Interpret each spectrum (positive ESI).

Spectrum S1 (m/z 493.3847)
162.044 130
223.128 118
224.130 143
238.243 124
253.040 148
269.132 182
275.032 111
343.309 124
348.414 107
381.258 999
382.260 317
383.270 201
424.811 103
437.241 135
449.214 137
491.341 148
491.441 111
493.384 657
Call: Tentative composition C28H54NaO5+. This scan alone may not settle the call. Elutes at 11.4 min.

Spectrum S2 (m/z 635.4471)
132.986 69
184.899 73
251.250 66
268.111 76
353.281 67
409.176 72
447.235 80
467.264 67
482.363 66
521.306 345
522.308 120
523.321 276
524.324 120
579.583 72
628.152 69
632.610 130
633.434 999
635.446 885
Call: Tentative composition C35H64NaO8+. This ion alone may not settle the call. Elutes at 11.0 min.

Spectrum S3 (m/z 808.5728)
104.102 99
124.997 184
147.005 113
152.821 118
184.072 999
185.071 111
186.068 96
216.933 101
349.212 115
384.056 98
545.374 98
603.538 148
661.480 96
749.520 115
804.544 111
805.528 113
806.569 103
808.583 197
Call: Tentative composition C42H83NO11P+. Elutes at 11.6 min.
Possible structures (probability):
- CCCCCCCCCCCCCCCC(=O)OCC(COP(=O)([O-])OCC[N+](C)(C)C)OC(=O)CCCCCCCC1OOC(CCCCCCCC)O1 as [M+H]+ (44%)
- CCCCCCCCCCCCCCCC(=O)OCC(COP(=O)(O)OCC[N+](C)(C)C)OC(=O)CCCCCCCC1OOOC1CCCCCCCC as [M]+ (7%)
- other (49%)
Peaks:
- 147.005: CH8O6P+
- 661.480: C36H70O8P+

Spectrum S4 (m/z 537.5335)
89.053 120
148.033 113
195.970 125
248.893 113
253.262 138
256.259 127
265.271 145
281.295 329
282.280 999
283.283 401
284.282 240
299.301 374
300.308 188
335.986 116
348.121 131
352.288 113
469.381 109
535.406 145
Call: Tentative composition C34H69N2O2+. This scan alone may not settle the call. Much of the strong signal is not assigned to this ion. Elutes at 10.9 min.

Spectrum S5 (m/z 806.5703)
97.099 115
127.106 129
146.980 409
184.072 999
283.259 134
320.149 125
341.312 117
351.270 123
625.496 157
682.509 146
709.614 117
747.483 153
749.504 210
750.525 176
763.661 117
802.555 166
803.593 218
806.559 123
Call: Tentative composition C46H81NO8P+. Elutes at 11.6 min.

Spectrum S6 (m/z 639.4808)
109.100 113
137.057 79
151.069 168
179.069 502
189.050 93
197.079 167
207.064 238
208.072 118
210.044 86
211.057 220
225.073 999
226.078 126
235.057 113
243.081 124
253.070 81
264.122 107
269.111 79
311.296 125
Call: Tentative composition C37H67O8+. This ion alone may not settle the call. Elutes at 11.4 min.
Peaks:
- 109.100: C8H13+
- 179.069: C10H11O3+
- 197.079: C10H13O4+
- 207.064: C11H11O4+
- 225.073: C11H13O5+
- 253.070: C12H13O6+
- 311.296: C20H39O2+

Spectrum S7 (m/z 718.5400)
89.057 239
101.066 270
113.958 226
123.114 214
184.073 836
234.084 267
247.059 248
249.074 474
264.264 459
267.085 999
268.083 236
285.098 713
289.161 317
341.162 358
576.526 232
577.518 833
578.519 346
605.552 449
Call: Tentative composition C39H77NO8P+. Elutes at 10.8 min.

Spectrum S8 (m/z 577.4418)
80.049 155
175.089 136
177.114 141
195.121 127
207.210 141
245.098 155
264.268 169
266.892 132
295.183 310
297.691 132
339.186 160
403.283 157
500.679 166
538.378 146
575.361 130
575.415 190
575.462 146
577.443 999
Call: Tentative composition C35H61O6+. This scan alone may not settle the call. Much of the strong signal is not assigned to this ion. Elutes at 11.3 min.

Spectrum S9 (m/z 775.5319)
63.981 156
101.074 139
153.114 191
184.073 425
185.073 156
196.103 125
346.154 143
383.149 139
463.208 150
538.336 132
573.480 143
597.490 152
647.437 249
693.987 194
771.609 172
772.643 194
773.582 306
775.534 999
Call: No formula scored well. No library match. Elutes at 11.1 min.

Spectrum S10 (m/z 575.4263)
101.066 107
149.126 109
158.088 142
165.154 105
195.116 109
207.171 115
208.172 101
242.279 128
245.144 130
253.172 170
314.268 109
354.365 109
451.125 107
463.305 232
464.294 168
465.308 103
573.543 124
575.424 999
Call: Tentative composition C33H60NaO6+. This scan alone may not settle the call. Elutes at 11.6 min.

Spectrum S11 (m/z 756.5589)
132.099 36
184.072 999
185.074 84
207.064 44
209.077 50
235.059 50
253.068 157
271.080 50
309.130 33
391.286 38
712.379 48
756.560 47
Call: C42H79NO8P+; most likely C42H78NO8P as [M+H]+. No structure assigned. This scan alone may not settle the call. Elutes at 11.1 min.
Peaks:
- 207.064: C11H11O4+
- 235.059: C12H11O5+
- 756.560: precursor

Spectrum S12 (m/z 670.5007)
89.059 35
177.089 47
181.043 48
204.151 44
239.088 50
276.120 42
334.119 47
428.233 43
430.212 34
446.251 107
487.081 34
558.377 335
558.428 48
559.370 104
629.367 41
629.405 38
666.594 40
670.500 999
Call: Fragments with one fitting formula: 89.059 C4H9O2+. No formula scored well. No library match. Elutes at 11.6 min.

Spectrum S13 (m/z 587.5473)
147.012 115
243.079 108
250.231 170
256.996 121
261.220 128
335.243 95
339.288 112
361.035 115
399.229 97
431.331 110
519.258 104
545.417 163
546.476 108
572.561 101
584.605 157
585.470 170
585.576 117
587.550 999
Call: Composition C36H72N2NaO2+; not identified further. This ion alone may not settle the call. Elutes at 11.2 min.

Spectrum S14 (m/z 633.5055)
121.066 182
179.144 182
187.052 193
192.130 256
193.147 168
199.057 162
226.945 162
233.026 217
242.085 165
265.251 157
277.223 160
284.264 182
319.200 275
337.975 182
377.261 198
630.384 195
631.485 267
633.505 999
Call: Tentative composition C34H69N2O8+. This scan alone may not settle the call. Elutes at 11.5 min.

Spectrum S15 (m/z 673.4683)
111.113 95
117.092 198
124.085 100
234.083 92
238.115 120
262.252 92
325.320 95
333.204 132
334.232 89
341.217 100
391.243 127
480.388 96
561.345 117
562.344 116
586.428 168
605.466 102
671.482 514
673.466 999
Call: Tentative composition C40H65O8+. This scan alone may not settle the call. Elutes at 11.0 min.

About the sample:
Source given for the study: Homo sapiens
Instrument: maXis
Preparation in this study: Sputum-derived communities cultured in tubes, sectioned by depth, extracted with solvent; LC-MS/MS on a Bruker maXis.
This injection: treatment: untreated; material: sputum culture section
Title: 3D WinCF Tubes
Accession: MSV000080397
